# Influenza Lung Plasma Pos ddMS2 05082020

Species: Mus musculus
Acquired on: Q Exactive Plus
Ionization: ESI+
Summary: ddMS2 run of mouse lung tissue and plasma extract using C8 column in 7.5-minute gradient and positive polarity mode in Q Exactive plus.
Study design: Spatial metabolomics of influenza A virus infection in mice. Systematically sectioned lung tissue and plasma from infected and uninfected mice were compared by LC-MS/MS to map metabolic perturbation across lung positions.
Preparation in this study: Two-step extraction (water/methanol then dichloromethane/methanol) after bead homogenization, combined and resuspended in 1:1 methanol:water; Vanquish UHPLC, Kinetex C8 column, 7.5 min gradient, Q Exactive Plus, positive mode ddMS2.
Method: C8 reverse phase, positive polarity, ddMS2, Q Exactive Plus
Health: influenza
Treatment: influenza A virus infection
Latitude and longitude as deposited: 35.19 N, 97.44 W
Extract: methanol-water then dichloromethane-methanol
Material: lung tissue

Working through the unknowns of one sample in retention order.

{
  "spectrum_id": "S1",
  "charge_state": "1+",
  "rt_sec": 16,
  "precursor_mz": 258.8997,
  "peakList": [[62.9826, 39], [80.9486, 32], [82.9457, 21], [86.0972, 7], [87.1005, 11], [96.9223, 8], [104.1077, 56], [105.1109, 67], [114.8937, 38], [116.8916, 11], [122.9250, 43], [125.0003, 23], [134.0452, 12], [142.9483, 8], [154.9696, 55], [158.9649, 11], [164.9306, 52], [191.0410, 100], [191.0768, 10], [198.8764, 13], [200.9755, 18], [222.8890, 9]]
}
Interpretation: Reads as inorganic or metal-containing ion. A better scan would help confirm this.

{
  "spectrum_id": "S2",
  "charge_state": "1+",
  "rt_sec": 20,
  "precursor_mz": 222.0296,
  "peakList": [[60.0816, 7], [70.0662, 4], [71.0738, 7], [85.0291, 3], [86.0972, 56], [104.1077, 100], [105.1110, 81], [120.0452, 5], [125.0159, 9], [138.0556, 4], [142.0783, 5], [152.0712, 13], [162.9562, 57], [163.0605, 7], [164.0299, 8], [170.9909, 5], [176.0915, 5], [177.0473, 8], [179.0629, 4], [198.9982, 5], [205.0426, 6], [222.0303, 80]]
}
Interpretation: [M+K]+ of C5H14NO4P; best candidate, uncertain: Phosphocholine, C[N+](C)(C)CCOP(=O)([O-])O. This spectrum alone may not be enough to confirm it.
Annotated peaks: 60.0816 C3H10N+ | 86.0972 C5H12N+ | 104.1077 C5H14NO+ | 162.9562 C2H5KO4P+ (C3H9N lost) | 222.0303 C5H14KNO4P+ precursor
Structure candidates for C5H14NO4P [M+K]+, most likely first: 0.56 Phosphocholine, C[N+](C)(C)CCOP(=O)([O-])O | 0.44 other

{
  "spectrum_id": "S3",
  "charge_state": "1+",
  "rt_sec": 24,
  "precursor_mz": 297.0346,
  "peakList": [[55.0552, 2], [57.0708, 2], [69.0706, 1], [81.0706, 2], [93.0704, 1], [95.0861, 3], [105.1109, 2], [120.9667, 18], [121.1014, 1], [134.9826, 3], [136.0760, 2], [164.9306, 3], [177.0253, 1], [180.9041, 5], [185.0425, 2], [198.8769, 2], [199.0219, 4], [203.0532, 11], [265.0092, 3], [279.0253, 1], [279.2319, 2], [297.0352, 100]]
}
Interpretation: C7H15NaO9P+; most likely C7H15O9P as [M+Na]+. No structure assigned.

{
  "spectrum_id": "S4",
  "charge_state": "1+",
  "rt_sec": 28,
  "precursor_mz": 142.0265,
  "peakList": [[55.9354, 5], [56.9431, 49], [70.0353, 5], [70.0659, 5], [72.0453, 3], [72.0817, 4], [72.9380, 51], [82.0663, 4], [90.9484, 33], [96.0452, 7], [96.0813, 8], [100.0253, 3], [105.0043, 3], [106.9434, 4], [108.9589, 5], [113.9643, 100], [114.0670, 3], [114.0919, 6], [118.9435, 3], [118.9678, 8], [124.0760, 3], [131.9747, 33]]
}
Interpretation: Reads as inorganic or metal-containing ion.

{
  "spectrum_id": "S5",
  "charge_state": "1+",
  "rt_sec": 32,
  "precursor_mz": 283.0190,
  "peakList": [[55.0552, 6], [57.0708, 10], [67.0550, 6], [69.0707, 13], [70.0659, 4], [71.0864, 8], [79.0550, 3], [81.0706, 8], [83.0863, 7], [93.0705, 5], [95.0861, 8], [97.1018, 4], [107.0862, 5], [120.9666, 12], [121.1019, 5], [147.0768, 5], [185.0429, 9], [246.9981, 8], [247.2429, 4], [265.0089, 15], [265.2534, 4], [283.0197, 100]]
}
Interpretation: Losses from the precursor: H2O to 265.0089, H3PO4 to 185.0429, C6H10O5 to 120.9666. Low-mass fragments fit 81.0706 C6H9+, 79.0550 C6H7+, 71.0864 C5H11+, 70.0659 C4H8N+, 69.0707 C5H9+, 67.0550 C5H7+, 57.0708 C4H9+, 55.0552 C4H7+. Commonly read as 70.0659 (proline immonium), though other structures fit.

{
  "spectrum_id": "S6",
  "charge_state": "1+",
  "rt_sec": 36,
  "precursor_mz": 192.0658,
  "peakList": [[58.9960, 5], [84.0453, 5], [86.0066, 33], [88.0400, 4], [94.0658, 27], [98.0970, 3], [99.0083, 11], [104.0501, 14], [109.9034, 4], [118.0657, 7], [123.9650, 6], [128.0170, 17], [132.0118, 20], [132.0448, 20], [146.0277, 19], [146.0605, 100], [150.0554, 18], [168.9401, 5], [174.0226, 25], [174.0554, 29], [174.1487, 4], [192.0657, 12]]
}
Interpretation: C10H10NO3+; most likely C10H9NO3 as [M+H]+. No structure assigned.
Annotated peaks: 84.0453 C4H6NO+ | 88.0400 C3H6NO2+ | 94.0658 C6H8N+ (C4H2O3 lost) | 99.0083 C4H3O3+ (C6H7N lost) | 104.0501 C7H6N+ (C3H4O3 lost) | 118.0657 C8H8N+ (C2H2O3 lost) | 132.0448 C8H6NO+ (C2H4O2 lost) | 146.0605 C9H8NO+ (CH2O2 lost) | 150.0554 C8H8NO2+ (C2H2O lost) | 174.0554 C10H8NO2+ (H2O lost) | 192.0657 C10H10NO3+ precursor

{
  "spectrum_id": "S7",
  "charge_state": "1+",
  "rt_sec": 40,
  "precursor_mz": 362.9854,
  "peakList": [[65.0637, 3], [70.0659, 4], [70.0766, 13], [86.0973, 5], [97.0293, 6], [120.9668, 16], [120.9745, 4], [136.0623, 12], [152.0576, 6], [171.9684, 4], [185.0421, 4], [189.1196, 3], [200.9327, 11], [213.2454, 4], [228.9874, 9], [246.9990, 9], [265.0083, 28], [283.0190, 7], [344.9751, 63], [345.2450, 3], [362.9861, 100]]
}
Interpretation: Composition C6H14NaO12P2+; not identified further. A better scan would help confirm this.

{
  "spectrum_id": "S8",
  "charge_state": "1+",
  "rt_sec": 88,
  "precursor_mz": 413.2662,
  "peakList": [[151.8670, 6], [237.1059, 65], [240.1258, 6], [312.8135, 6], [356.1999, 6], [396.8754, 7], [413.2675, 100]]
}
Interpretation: Composition C24H38NaO4+; not identified further. A better scan would help confirm this.

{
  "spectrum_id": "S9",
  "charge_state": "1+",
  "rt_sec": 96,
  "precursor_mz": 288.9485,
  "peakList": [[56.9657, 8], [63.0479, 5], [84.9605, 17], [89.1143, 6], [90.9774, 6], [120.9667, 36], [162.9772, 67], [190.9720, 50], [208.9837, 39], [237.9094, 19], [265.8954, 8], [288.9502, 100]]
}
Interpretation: [M+Na]+ of C3H8O10P2, probably 2,3-Bisphosphoglyceric acid, O=C(O)C(COP(=O)(O)O)OP(=O)(O)O.
Annotated peaks: 162.9772 C2H5NaO5P+ | 190.9720 C3H5NaO6P+ (H3PO4 lost) | 208.9837 C3H7NaO7P+ (HPO3 lost) | 288.9502 C3H8NaO10P2+ precursor
Structure candidates for C3H8O10P2 [M+Na]+, most likely first: 0.80 2,3-Bisphosphoglyceric acid, O=C(O)C(COP(=O)(O)O)OP(=O)(O)O | 0.08 1,3-Bisphosphoglyceric acid, O=C(OP(=O)(O)O)C(O)COP(=O)(O)O | 0.12 other

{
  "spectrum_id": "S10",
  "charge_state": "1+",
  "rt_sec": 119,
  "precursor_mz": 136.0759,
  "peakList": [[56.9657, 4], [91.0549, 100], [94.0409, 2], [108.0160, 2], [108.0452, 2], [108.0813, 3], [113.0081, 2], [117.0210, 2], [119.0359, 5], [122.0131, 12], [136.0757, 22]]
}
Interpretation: Composition C8H10NO+; not identified further. A better scan would help confirm this.
Annotated peaks: 91.0549 C7H7+ (CH3NO lost) | 136.0757 C8H10NO+ precursor

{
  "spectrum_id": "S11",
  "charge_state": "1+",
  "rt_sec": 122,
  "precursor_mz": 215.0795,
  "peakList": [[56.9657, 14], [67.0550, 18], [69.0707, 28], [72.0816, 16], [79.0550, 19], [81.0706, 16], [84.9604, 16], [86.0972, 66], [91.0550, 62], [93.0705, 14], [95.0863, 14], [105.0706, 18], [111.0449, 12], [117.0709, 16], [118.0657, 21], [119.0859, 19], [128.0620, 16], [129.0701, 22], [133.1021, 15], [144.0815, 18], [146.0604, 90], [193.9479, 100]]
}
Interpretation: Low-mass fragments fit 144.0815 C10H10N+, 119.0859 C9H11+, 118.0657 C8H8N+, 117.0709 C9H9+, 111.0449 C6H7O2+, 105.0706 C8H9+, 95.0863 C7H11+, 93.0705 C7H9+, 91.0550 C7H7+, 81.0706 C6H9+, 79.0550 C6H7+, 72.0816 C4H10N+, 69.0707 C5H9+, 67.0550 C5H7+. Commonly read as 91.0550 (benzyl or tropylium), though other structures fit.

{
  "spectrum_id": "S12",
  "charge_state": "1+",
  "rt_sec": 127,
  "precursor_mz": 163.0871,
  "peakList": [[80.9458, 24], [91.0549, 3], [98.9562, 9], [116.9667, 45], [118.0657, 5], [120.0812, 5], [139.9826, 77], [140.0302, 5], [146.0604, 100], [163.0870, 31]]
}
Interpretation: Composition C9H11N2O+; not identified further. Much of the strong signal is not assigned to this ion.

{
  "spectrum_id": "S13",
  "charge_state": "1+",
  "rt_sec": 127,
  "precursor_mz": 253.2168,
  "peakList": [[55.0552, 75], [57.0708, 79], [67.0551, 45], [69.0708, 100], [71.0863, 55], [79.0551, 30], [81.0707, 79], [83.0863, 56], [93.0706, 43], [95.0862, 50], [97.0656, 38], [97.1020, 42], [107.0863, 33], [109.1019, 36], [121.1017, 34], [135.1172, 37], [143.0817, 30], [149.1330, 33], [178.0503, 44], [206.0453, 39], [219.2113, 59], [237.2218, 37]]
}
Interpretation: Low-mass fragments fit 149.1330 C11H17+, 135.1172 C10H15+, 121.1017 C9H13+, 109.1019 C8H13+, 107.0863 C8H11+, 97.1020 C7H13+, 97.0656 C6H9O+, 95.0862 C7H11+, 93.0706 C7H9+, 83.0863 C6H11+, 81.0707 C6H9+, 79.0551 C6H7+, 71.0863 C5H11+, 69.0708 C5H9+, 67.0551 C5H7+, 57.0708 C4H9+, 55.0552 C4H7+.

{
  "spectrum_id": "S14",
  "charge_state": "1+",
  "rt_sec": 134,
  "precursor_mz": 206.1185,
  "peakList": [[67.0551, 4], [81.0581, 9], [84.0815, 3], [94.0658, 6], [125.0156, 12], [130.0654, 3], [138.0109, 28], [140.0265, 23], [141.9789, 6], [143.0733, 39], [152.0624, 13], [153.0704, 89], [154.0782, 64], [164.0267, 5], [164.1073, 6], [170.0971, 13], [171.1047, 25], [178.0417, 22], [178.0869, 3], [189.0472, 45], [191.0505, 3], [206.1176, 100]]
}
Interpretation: Low-mass fragments fit 94.0658 C6H8N+.

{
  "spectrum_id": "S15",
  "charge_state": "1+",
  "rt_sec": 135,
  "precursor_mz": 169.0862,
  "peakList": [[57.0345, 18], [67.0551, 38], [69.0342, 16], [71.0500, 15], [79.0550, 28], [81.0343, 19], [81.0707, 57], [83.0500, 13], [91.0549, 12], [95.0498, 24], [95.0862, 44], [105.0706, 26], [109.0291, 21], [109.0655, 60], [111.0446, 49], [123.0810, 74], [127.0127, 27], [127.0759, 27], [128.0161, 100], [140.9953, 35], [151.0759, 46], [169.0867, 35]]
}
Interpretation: Composition C9H13O3+; not identified further.
Annotated peaks: 57.0345 C3H5O+ | 67.0551 C5H7+ | 69.0342 C4H5O+ | 71.0500 C4H7O+ (C5H6O2 lost) | 79.0550 C6H7+ (C3H6O3 lost) | 81.0343 C5H5O+ (C4H8O2 lost) | 81.0707 C6H9+ (C3H4O3 lost) | 83.0500 C5H7O+ (C4H6O2 lost) | 91.0549 C7H7+ (C2H6O3 lost) | 95.0498 C6H7O+ (C3H6O2 lost) | 95.0862 C7H11+ (C2H2O3 lost) | 105.0706 C8H9+ (CH2O2 + H2O lost) | 109.0291 C6H5O2+ (C3H8O lost) | 109.0655 C7H9O+ (C2H4O2 lost) | 111.0446 C6H7O2+ (C3H6O lost) | 123.0810 C8H11O+ (CH2O2 lost) | 127.0759 C7H11O2+ (C2H2O lost) | 151.0759 C9H11O2+ (H2O lost) | 169.0867 C9H13O3+ precursor

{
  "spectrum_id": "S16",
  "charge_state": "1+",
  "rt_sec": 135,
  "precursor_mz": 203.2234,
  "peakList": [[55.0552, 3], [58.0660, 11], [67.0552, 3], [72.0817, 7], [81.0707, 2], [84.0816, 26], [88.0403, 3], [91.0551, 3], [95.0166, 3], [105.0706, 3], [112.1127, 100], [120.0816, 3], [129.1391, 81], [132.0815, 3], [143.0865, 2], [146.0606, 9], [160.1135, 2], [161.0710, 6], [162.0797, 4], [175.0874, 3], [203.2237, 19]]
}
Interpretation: Composition C10H27N4+; not identified further. Class: Organonitrogen compounds.
Annotated peaks: 58.0660 C3H8N+ | 72.0817 C4H10N+ | 84.0816 C5H10N+ | 129.1391 C7H17N2+ (C3H10N2 lost) | 203.2237 C10H27N4+ precursor

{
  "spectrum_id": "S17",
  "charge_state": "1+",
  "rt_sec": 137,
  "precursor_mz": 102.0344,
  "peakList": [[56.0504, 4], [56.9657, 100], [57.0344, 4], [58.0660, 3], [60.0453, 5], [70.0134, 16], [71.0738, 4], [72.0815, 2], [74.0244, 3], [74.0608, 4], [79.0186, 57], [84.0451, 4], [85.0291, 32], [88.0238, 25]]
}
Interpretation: No confident match or formula.

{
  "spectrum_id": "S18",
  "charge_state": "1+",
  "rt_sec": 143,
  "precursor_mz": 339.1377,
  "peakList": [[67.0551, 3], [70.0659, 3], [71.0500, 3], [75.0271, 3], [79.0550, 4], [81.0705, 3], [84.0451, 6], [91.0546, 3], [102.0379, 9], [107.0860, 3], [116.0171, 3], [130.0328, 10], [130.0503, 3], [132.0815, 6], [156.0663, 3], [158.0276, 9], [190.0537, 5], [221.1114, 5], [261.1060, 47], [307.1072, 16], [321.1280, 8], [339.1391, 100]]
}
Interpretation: Low-mass fragments fit 132.0815 C9H10N+, 130.0503 C5H8NO3+, 107.0860 C8H11+, 91.0546 C7H7+, 84.0451 C4H6NO+, 81.0705 C6H9+, 79.0550 C6H7+, 71.0500 C4H7O+, 70.0659 C4H8N+, 67.0551 C5H7+.

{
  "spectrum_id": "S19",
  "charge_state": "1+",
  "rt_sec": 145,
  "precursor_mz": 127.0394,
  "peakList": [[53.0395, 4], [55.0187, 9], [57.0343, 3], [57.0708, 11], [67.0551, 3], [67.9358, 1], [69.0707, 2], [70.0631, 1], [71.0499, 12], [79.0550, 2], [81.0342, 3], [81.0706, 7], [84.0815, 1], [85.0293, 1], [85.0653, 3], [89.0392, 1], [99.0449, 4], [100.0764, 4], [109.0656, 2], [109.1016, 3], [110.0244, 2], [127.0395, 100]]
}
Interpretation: Losses from the precursor: CO to 99.0449, C2H2O to 85.0293, CH2O2 to 81.0342, C2H2O3 to 53.0395. Low-mass fragments fit 99.0449 C5H7O2+, 89.0392 C7H5+, 85.0293 C4H5O2+, 81.0342 C5H5O+, 79.0550 C6H7+, 71.0499 C4H7O+, 67.0551 C5H7+, 57.0343 C3H5O+, 55.0187 C3H3O+, 53.0395 C4H5+.

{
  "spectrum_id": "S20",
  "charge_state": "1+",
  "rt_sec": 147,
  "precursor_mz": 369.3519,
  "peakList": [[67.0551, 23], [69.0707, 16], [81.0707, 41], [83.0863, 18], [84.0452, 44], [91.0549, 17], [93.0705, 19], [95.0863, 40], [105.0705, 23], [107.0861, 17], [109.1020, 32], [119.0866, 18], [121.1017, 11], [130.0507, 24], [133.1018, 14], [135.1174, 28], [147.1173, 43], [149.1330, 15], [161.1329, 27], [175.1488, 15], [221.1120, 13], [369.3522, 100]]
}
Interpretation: Composition C27H45+; not identified further. Class: Steroids and steroid derivatives.
Annotated peaks: 67.0551 C5H7+ | 69.0707 C5H9+ | 81.0707 C6H9+ | 83.0863 C6H11+ | 91.0549 C7H7+ | 93.0705 C7H9+ | 95.0863 C7H11+ | 105.0705 C8H9+ | 107.0861 C8H11+ | 109.1020 C8H13+ | 119.0866 C9H11+ | 121.1017 C9H13+ | 133.1018 C10H13+ | 135.1174 C10H15+ | 147.1173 C11H15+ | 149.1330 C11H17+ | 161.1329 C12H17+ | 175.1488 C13H19+ | 369.3522 C27H45+ precursor
Structure candidates, most likely first: 0.18 Cholestan-3-One, CC(C)CCCC(C)C1CCC2C3CCC4CC(=O)CCC4(C)C3CCC12C as [M+H-H2O]+ | 0.07 5-beta-cholestan-3-beta,6-beta-diol, CC(C)CCCC(C)C1CCC2C3CC(O)C4CC(O)CCC4(C)C3CCC12C as [M+H-2H2O]+ | 0.06 5beta-cholestane-3alpha,7alpha-diol, CC(C)CCCC(C)C1CCC2C3C(O)CC4CC(O)CCC4(C)C3CCC12C as [M+H-2H2O]+ | 0.06 5alpha-Hydroxycholesterol, CC(C)CCCC(C)C1CCC2C3CCC4(O)CC(O)CCC4(C)C3CCC12C as [M+H-2H2O]+ | 0.05 CC(C)CCCC(C)C1CCC2C3CCC4CC(O)CC(O)C4(C)C3CCC12C as [M+H-2H2O]+ | 0.58 other

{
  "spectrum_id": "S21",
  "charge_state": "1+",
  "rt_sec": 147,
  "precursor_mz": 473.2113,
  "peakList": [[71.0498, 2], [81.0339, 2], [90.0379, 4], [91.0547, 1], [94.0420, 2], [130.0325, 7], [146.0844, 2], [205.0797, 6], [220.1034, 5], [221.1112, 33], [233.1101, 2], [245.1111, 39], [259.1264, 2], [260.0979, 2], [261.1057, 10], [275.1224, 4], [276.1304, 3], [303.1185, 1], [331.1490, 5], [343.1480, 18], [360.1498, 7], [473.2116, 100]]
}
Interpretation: Formula candidates: C25H33N2O5S+ (score 0.13, explains 100%). Low-mass fragments fit 71.0498 C4H7O+.

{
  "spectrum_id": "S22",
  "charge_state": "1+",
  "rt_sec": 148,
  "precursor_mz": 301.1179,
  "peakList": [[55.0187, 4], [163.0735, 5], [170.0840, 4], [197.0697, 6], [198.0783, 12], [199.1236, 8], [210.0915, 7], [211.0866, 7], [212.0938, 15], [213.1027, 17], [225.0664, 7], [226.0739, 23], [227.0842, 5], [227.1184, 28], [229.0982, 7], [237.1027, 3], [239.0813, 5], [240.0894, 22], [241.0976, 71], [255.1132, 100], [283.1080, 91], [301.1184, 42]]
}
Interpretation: C16H17N2O4+; most likely C16H16N2O4 as [M+H]+. No structure assigned.
Annotated peaks: 198.0783 C9H12NO4+ | 199.1236 C13H15N2+ | 212.0938 C10H14NO4+ (C6H3N lost) | 213.1027 C13H13N2O+ (C3H4O3 lost) | 225.0664 C13H9N2O2+ (C3H8O2 lost) | 227.1184 C14H15N2O+ (C2H2O3 lost) | 229.0982 C13H13N2O2+ (C3H4O2 lost) | 241.0976 C14H13N2O2+ (C2H4O2 lost) | 255.1132 C15H15N2O2+ (CH2O2 lost) | 301.1184 C16H17N2O4+ precursor
Structure candidates for C16H16N2O4 [M+H]+, most likely first: 0.15 C=CC1=C(C)C(=CC2=NC(=O)C(CCC(=O)O)=C2C)NC1=O | 0.85 other
